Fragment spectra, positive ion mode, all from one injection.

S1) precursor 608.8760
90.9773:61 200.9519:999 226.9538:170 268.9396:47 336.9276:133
Reads as inorganic or metal-containing ion. (p = 0.80). Retention 792 s.

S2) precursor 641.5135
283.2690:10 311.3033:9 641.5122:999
Best ion formula, uncertain: C39H70NaO5+. A better scan would help confirm this. Retention 717 s.

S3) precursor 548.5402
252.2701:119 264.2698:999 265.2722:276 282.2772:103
Likely the lipid Cer 36:1;O2 (C36H71NO3, [M+H-H2O]+). (p = 0.75). Retention 724 s.
Assigned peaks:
- 252.2701: C17H34N+
- 264.2698: C18H34N+

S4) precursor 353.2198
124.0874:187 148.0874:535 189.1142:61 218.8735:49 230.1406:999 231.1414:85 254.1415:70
Fragments with one fitting formula: 148.0874 C8H10N3+, 124.0874 C6H10N3+. Retention 793 s.

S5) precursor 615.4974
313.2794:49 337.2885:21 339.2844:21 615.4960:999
Best ion formula, uncertain: C39H67O5+. A better scan would help confirm this. Retention 720 s.

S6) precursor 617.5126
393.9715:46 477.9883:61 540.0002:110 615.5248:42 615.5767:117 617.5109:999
Reads as inorganic or metal-containing ion. (p = 0.65). Retention 748 s.

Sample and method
Source given for the study: food metagenome
Acquired on: maXis
Method: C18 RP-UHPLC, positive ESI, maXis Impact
Strain: Empire brand, raised without antibiotics
Extract: ethanol-water (19:1)
Material: ground meat
Study: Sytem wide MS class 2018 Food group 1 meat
